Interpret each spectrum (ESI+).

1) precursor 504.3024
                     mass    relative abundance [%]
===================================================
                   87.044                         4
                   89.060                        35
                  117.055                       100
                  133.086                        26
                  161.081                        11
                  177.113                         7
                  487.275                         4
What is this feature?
Likely COC(=O)COCCOCCOCCOCCOCCOCCOCCOCCOCCO (C21H42O12, [M+NH4]+). Class: Carboxylic acids and derivatives. RT 4.8 min.
Structure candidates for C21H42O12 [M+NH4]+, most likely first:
- COC(=O)COCCOCCOCCOCCOCCOCCOCCOCCOCCO (0.78)
- none of these (0.22)
Annotated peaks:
- 177.113 C8H17O4+ (*CCOCCOCCOCCO)
- 161.081 C7H13O4+
- 133.086 C6H13O3+ (*CCOCCOCCO)
- 117.055 C5H9O3+
- 89.060 C4H9O2+ (*CCOCCO)
- 87.044 C4H7O2+

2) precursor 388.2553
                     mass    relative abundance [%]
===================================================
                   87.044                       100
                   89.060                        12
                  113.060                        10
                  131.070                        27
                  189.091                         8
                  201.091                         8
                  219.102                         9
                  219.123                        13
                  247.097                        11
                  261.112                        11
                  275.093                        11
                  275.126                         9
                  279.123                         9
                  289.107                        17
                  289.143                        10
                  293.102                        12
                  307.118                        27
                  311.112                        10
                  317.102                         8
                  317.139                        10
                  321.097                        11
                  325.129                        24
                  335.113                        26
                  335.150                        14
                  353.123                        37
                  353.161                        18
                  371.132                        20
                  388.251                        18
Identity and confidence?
Tentatively Octaethylene glycol, OCCOCCOCCOCCOCCOCCOCCOCCO (C16H34O9, [M+NH4]+). Much of the strong signal is not assigned to this ion. RT 4.3 min.

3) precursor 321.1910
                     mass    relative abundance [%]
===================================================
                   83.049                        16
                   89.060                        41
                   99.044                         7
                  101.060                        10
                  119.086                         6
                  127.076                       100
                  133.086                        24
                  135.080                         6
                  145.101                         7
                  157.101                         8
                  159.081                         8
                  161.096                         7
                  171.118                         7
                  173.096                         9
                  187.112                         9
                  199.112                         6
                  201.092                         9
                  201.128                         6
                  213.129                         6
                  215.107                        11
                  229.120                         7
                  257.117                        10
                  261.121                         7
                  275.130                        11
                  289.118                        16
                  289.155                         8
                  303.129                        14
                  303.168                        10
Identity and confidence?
Low-mass fragments fit 133.086 C6H13O3+, 127.076 C7H11O2+, 119.086 C9H11+, 101.060 C5H9O2+, 99.044 C5H7O2+, 89.060 C4H9O2+, 83.049 C5H7O+. Commonly read as 133.086 (polyethylene glycol unit), 89.060 (polyethylene glycol unit), though other structures fit. Tentative formulas, best first: C15H29O7+ 0.19. RT 4.4 min.

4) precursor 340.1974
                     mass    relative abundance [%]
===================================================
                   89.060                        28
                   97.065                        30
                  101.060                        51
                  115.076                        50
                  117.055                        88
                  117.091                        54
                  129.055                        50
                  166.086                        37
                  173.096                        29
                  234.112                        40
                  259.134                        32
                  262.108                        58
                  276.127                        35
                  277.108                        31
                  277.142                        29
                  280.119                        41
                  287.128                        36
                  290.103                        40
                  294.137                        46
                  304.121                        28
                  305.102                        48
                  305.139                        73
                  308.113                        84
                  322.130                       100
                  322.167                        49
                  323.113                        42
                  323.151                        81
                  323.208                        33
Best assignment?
Best ion formula, uncertain: C14H30NO8+. A better scan would help confirm this. Much of the strong signal is not assigned to this ion. RT 4.4 min.

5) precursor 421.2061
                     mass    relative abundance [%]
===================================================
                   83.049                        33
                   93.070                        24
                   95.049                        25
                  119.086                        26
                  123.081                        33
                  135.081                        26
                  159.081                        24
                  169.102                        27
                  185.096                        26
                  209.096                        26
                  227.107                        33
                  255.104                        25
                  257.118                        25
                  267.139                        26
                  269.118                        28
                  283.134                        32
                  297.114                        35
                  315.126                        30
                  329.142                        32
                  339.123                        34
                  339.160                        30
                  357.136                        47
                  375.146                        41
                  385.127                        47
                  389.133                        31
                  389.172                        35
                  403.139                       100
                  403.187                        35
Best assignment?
Best ion formula, uncertain: C17H34NaO10+. This ion alone may not settle the call. RT 4.4 min.

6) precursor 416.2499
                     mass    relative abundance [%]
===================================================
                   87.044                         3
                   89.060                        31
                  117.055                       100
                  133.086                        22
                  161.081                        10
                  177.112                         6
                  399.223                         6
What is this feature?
Tentatively COC(=O)COCCOCCOCCOCCOCCOCCOCCO or a related isomer (C17H34O10, [M+NH4]+). Class: Carboxylic acids and derivatives. RT 4.3 min.
Structure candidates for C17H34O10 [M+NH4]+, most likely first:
- COC(=O)COCCOCCOCCOCCOCCOCCOCCO (0.38)
- none of these (0.62)
Annotated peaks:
- 399.223 C17H35O10+ (loss of NH3)
- 177.112 C8H17O4+
- 161.081 C7H13O4+
- 133.086 C6H13O3+
- 117.055 C5H9O3+
- 89.060 C4H9O2+

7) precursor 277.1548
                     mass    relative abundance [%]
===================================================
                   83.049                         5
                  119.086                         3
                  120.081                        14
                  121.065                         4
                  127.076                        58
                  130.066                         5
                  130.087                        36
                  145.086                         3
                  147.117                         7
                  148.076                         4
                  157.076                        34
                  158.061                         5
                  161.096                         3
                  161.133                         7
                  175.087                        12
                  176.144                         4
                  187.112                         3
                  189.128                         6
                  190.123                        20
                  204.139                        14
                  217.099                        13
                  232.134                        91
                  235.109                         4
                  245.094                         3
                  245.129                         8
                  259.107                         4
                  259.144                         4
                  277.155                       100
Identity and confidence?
Best ion formula, uncertain: C15H21N2O3+. RT 4.3 min.
Annotated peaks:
- 277.155 C15H21N2O3+ (precursor)
- 259.144 C15H19N2O2+ (loss of H2O)
- 245.129 C14H17N2O2+ (loss of CH4O)
- 235.109 C12H15N2O3+ (loss of C3H6)
- 232.134 C14H18NO2+ (loss of CH3NO)
- 217.099 C12H13N2O2+ (loss of C3H8O)
- 204.139 C13H18NO+ (loss of C2H3NO2)
- 190.123 C12H16NO+ (loss of C3H5NO2)
- 189.128 C13H17O+ (loss of C2H4N2O2)
- 176.144 C12H18N+
- 175.087 C10H11N2O+
- 161.133 C12H17+
- 158.061 C10H8NO+
- 157.076 C10H9N2+
- 148.076 C9H10NO+
- 147.117 C11H15+
- 130.087 C6H12NO2+
- 130.066 C9H8N+
- 127.076 C7H11O2+
- 121.065 C8H9O+
- 120.081 C8H10N+
- 83.049 C5H7O+

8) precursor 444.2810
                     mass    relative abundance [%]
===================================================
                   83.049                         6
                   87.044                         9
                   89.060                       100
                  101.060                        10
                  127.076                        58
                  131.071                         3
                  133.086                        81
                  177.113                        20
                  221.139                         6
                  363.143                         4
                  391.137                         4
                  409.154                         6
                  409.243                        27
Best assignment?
Ion C19H42NO10+, likely [M+NH4]+ of C19H38O10; structure open. RT 4.8 min.
Annotated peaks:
- 409.243 C19H37O9+ (loss of H2O + NH3)
- 221.139 C10H21O5+
- 177.113 C8H17O4+
- 133.086 C6H13O3+
- 127.076 C7H11O2+
- 101.060 C5H9O2+
- 89.060 C4H9O2+
- 87.044 C4H7O2+
- 83.049 C5H7O+

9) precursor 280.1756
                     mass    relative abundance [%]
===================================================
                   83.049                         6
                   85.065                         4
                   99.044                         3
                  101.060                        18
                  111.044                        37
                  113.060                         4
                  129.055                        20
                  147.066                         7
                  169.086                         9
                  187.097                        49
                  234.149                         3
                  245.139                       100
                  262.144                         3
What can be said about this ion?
Tentatively bis(2-hydroxypropyl) hexanedioate, CC(O)COC(=O)CCCCC(=O)OCC(C)O or a related isomer (C12H22O6, [M+NH4]+). Class: Fatty Acyls. RT 4.5 min.
Structure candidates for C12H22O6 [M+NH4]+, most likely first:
- bis(2-hydroxypropyl) hexanedioate, CC(O)COC(=O)CCCCC(=O)OCC(C)O (0.39)
- bis(1-hydroxypropan-2-yl) hexanedioate, CC(CO)OC(=O)CCCCC(=O)OC(C)CO (0.07)
- bis(3-hydroxypropyl) hexanedioate, O=C(CCCCC(=O)OCCCO)OCCCO (0.04)
- none of these (0.50)
Annotated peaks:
- 245.139 C12H21O5+ (loss of H2O + NH3)
- 187.097 C9H15O4+ (loss of C3H11NO2)
- 169.086 C9H13O3+
- 147.066 C6H11O4+
- 129.055 C6H9O3+
- 113.060 C6H9O2+
- 111.044 C6H7O2+
- 101.060 C5H9O2+
- 83.049 C5H7O+

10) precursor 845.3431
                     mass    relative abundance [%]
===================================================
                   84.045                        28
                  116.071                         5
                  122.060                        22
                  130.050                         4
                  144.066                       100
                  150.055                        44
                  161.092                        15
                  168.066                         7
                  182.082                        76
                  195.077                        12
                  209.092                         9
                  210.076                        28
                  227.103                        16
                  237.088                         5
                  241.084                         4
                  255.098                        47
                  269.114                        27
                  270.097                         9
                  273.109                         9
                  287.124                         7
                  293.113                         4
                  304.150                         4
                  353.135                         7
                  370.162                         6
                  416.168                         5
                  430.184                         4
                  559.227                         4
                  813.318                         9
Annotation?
Low-mass fragments fit 168.066 C8H10NO3+, 161.092 C6H13N2O3+, 144.066 C6H10NO3+, 122.060 C7H8NO+, 84.045 C4H6NO+. Commonly read as 84.045 (glutamate or glutamine fragment), though other structures fit. RT 4.4 min.

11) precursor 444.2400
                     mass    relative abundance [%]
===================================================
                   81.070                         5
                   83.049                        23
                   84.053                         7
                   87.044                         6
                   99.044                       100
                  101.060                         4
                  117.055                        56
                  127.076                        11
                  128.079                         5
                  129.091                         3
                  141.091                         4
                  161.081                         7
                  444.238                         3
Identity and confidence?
Low-mass fragments fit 161.081 C7H13O4+, 127.076 C7H11O2+, 117.055 C5H9O3+, 99.044 C5H7O2+, 87.044 C4H7O2+, 83.049 C5H7O+, 81.070 C6H9+. Tentative formulas, best first: C25H34NO6+ 0.21. RT 4.7 min.

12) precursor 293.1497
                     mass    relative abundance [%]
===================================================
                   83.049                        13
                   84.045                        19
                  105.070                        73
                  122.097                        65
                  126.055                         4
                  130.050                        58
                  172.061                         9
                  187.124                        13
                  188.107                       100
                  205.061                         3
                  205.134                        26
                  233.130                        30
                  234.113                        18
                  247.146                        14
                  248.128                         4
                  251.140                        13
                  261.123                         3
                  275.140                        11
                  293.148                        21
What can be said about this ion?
Likely 2-acetamido-5-oxo-5-(2-phenylethylamino)pentanoic acid, CC(=O)NC(CCC(=O)NCCc1ccccc1)C(=O)O (C15H20N2O4, [M+H]+). Class: Carboxylic acids and derivatives. RT 4.8 min.
Structure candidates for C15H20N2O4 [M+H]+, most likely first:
- 2-acetamido-5-oxo-5-(2-phenylethylamino)pentanoic acid, CC(=O)NC(CCC(=O)NCCc1ccccc1)C(=O)O (0.70)
- none of these (0.30)
Annotated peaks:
- 293.148 C15H21N2O4+ (precursor)
- 275.140 C15H19N2O3+ (loss of H2O)
- 251.140 C13H19N2O3+ (loss of C2H2O)
- 248.128 C14H18NO3+ (loss of CH3NO)
- 234.113 C13H16NO3+ (*C(CCC(=O)NCCc1ccccc1)C(=O)O)
- 233.130 C13H17N2O2+ (loss of C2H4O2)
- 205.134 C12H17N2O+ (loss of C3H4O3)
- 188.107 C12H14NO+
- 187.124 C12H15N2+
- 172.061 C7H10NO4+ (*C(=O)CCC(NC(C)=O)C(=O)O)
- 130.050 C5H8NO3+ (*CC(NC(C)=O)C(=O)O)
- 126.055 C6H8NO2+
- 122.097 C8H12N+ (*NCCc1ccccc1)
- 105.070 C8H9+ (*CCc1ccccc1)
- 84.045 C4H6NO+
- 83.049 C5H7O+

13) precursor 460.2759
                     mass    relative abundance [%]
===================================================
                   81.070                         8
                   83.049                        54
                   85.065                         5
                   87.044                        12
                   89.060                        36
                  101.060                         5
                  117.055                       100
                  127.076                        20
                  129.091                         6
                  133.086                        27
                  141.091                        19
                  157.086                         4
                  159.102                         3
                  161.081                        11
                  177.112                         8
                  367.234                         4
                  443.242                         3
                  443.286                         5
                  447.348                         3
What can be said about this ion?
Tentatively COC(=O)COCCOCCOCCOCCOCCOCCOCCOCCO (C19H38O11, [M+NH4]+). RT 4.6 min.
Structure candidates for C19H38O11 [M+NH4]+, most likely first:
- COC(=O)COCCOCCOCCOCCOCCOCCOCCOCCO (0.68)
- O=C(O)CCOCCOCCOCCOCCOCCOCCOCCOCCO (0.05)
- none of these (0.27)
Annotated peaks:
- 177.112 C8H17O4+
- 161.081 C7H13O4+
- 141.091 C8H13O2+
- 133.086 C6H13O3+
- 129.091 C7H13O2+
- 127.076 C7H11O2+
- 117.055 C5H9O3+
- 101.060 C5H9O2+
- 89.060 C4H9O2+
- 87.044 C4H7O2+
- 85.065 C5H9O+
- 83.049 C5H7O+
- 81.070 C6H9+

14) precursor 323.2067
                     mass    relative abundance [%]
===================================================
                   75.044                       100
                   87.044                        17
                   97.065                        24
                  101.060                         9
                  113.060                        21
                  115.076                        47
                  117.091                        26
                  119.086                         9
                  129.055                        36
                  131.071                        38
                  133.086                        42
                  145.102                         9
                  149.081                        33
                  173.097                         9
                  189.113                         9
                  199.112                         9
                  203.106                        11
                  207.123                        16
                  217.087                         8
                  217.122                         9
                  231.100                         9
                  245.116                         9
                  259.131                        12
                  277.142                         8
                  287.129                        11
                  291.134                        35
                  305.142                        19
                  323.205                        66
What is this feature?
Low-mass fragments fit 149.081 C6H13O4+, 133.086 C6H13O3+, 131.071 C6H11O3+, 119.086 C9H11+, 117.091 C6H13O2+, 115.076 C6H11O2+, 113.060 C6H9O2+, 101.060 C5H9O2+, 97.065 C6H9O+, 87.044 C4H7O2+, 75.044 C3H7O2+. Commonly read as 133.086 (polyethylene glycol unit), though other structures fit. Tentative formulas, best first: C15H31O7+ 0.38. RT 4.7 min.

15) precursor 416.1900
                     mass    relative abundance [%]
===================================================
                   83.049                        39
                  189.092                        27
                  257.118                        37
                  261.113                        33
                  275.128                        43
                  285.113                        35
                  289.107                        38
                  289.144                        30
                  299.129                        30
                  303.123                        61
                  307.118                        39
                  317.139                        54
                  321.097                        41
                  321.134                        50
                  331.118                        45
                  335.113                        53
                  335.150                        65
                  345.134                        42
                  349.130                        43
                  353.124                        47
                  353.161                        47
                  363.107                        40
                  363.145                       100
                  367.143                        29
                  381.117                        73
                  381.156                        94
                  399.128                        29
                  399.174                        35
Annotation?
Low-mass fragments fit 83.049 C5H7O+. RT 4.8 min.

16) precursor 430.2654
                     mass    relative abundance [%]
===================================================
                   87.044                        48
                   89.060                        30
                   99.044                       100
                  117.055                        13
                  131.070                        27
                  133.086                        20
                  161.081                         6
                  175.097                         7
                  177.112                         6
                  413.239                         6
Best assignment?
Tentatively COC(=O)CCOCCOCCOCCOCCOCCOCCOCCO or a related isomer (C18H36O10, [M+NH4]+). RT 4.7 min.
Structure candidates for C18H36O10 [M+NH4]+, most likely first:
- COC(=O)CCOCCOCCOCCOCCOCCOCCOCCO (0.27)
- none of these (0.73)
Annotated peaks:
- 413.239 C18H37O10+ (loss of NH3)
- 177.112 C8H17O4+
- 175.097 C8H15O4+
- 161.081 C7H13O4+
- 133.086 C6H13O3+
- 131.070 C6H11O3+
- 117.055 C5H9O3+
- 99.044 C5H7O2+
- 89.060 C4H9O2+
- 87.044 C4H7O2+

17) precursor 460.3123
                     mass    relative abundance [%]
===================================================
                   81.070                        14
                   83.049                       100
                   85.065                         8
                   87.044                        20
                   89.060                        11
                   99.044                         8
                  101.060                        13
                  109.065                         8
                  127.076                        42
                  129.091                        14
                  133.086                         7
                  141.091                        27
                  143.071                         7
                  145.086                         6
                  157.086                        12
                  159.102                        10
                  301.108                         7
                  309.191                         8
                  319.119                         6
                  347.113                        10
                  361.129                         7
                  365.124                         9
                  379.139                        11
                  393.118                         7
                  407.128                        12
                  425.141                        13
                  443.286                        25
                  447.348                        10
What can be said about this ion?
Ion C20H46NO10+, likely [M+NH4]+ of C20H42O10; structure open. RT 4.7 min.
Structure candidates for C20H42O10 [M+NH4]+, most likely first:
- CC(O)COCC(COCCOCCOCCO)(COCC(C)O)COCC(C)O (in silico) (0.10)
- 1,2,3,4,5-pentakis(2-methoxyethoxy)pentane, COCCOCC(OCCOC)C(OCCOC)C(COCCOC)OCCOC (0.04)
- none of these (0.86)
Annotated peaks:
- 443.286 C20H43O10+ (loss of NH3)
- 159.102 C8H15O3+
- 157.086 C8H13O3+
- 145.086 C7H13O3+
- 143.071 C7H11O3+
- 141.091 C8H13O2+
- 133.086 C6H13O3+
- 129.091 C7H13O2+
- 127.076 C7H11O2+
- 109.065 C7H9O+
- 101.060 C5H9O2+
- 99.044 C5H7O2+
- 89.060 C4H9O2+
- 87.044 C4H7O2+
- 85.065 C5H9O+
- 83.049 C5H7O+
- 81.070 C6H9+

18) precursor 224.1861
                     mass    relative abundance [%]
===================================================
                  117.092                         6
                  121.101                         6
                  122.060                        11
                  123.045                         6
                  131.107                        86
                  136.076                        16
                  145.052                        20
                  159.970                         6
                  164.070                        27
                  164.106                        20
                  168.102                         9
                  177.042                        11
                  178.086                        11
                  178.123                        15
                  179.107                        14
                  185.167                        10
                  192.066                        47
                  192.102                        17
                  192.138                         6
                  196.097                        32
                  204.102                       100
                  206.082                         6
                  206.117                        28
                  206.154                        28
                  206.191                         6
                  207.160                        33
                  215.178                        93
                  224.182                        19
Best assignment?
Ion C10H26NO4+, likely [M+NH4]+ of C10H22O4; structure open. RT 4.7 min.

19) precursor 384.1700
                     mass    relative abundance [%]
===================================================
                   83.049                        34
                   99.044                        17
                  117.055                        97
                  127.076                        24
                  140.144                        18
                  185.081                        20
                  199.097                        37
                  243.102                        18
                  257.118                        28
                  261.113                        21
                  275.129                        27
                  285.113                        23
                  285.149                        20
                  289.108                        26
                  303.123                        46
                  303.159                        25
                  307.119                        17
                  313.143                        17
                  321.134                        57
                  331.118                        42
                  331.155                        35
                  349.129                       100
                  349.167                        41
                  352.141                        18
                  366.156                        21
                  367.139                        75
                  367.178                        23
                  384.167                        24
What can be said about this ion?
Reads as metal adduct ion. RT 4.8 min.

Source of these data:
Source given for the study: environmental samples
MS platform: Q Exactive
Study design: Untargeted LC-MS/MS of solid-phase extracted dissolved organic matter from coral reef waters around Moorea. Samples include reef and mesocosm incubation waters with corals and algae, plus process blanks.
Setting: coral reef, Moorea
Material: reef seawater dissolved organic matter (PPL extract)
Extract: solid-phase extraction (PPL)
Project: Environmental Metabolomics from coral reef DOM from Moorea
